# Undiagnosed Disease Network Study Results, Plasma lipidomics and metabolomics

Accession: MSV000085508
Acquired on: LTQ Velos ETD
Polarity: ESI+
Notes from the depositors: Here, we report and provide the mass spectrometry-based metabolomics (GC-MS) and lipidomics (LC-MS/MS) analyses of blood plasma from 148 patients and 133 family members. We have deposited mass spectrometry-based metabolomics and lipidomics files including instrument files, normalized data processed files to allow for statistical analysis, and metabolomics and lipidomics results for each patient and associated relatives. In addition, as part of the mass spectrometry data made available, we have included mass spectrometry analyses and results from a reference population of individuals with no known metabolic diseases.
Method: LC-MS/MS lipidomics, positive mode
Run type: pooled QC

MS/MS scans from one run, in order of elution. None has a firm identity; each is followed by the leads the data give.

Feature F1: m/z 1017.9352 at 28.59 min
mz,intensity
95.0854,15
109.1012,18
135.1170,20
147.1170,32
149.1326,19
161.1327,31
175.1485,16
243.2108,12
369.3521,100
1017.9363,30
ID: Small ions: 161.1327 C12H17+, 149.1326 C11H17+, 147.1170 C11H15+, 135.1170 C10H15+, 109.1012 C8H13+, 95.0854 C7H11+.

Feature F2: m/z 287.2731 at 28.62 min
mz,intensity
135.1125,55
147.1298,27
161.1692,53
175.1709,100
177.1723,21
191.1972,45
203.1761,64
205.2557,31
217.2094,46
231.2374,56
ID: Composition C21H35+; not identified further. A better scan would help confirm this. Some main peaks are unassigned, so the spectrum may be mixed.

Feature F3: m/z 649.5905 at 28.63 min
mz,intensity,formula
95.0854,10,C7H11+
109.1013,8,C8H13+
319.2637,10,C21H35O2+
321.2795,9,C21H37O2+
333.2794,11,C22H37O2+
347.2951,8,C23H39O2+
361.3109,14,C24H41O2+
373.3109,14,C25H41O2+
387.3269,8,C26H43O2+
649.5930,100,precursor
ID: A weak lead: CE 18:2, C45H76O2, [M+H]+.

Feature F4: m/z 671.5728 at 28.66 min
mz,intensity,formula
147.1170,4,C11H15+
161.1327,5,C12H17+
303.2297,100,C18H32NaO2+
369.3520,16,C27H45+
671.5747,96,precursor
ID: A weak lead: CE 18:2, C45H76O2, [M+Na]+.

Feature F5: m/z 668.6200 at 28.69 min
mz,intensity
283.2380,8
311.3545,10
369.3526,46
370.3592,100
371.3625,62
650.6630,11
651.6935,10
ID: Best ion formula, uncertain: C41H82NO5+. A better scan would help confirm this. Some main peaks are unassigned, so the spectrum may be mixed.

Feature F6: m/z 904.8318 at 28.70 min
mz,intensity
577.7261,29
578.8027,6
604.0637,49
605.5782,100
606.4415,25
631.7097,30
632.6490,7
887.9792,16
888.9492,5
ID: Best ion formula, uncertain: C57H110NO6+.

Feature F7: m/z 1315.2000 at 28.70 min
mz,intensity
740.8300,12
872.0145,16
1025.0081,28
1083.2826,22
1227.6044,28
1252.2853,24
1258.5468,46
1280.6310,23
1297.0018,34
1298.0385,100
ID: Composition C90H156NO4+; not identified further. This ion alone may not settle the call.

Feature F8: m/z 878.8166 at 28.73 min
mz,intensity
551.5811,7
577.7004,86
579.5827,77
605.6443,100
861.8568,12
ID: Best ion formula, uncertain: C55H108NO6+.

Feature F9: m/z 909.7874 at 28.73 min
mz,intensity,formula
599.5459,17,
605.6256,7,C41H81O2+
625.5930,58,C43H77O2+
626.6869,8,
627.6031,100,C41H80NaO2+
628.5582,12,
653.5953,22,
ID: Likely formula C57H106O6 ([M+Na]+, ion C57H106NaO6+). A better scan would help confirm this.

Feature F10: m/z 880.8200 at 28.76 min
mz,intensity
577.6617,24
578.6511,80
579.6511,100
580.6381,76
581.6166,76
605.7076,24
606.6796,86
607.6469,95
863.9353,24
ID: Best ion formula, uncertain: C55H108NO6+. What was isolated is the M+2 isotope of that ion.

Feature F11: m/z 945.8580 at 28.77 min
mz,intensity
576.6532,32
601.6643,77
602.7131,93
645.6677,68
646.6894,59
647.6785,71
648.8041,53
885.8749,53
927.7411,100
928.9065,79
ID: Best ion formula, uncertain: C59H113N2O6+. This ion alone may not settle the call.

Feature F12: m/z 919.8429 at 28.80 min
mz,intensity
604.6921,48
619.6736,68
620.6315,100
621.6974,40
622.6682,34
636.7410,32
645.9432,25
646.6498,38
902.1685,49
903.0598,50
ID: Best ion formula, uncertain: C57H111N2O6+. This ion alone may not settle the call.

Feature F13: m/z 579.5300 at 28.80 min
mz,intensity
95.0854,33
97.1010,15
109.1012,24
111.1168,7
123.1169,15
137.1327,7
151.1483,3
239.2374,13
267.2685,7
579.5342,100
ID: Small ions: 151.1483 C11H19+, 137.1327 C10H17+, 123.1169 C9H15+, 111.1168 C8H15+, 109.1012 C8H13+, 97.1010 C7H13+, 95.0854 C7H11+.

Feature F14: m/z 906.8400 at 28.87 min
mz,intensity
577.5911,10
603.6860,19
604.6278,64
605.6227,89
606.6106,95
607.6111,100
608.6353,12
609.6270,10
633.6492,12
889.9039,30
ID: Best ion formula, uncertain: C57H110NO6+. What was isolated is the M+2 isotope of that ion.

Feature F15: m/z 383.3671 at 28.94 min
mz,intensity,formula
95.0853,42,C7H11+
109.1011,51,C8H13+
135.1169,72,C10H15+
147.1170,88,C11H15+
149.1326,46,C11H17+
161.1326,100,C12H17+
163.1482,36,C12H19+
175.1480,50,C13H19+
215.1796,38,C16H23+ (C12H24 lost)
243.2107,48,C18H27+ (C10H20 lost)
ID: Composition C28H47+; not identified further.
Chance of each structure: Campesterol, CC(C)C(C)CCC(C)C1CCC2C3CC=C4CC(O)CCC4(C)C3CCC12C as [M+H-H2O]+ (30%) | 6alpha-hydroxycampestanol, CC(C)C(C)CCC(C)C1CCC2C3CC(O)C4CC(O)CCC4(C)C3CCC12C as [M+H-2H2O]+ (4%) | none of these (66%)
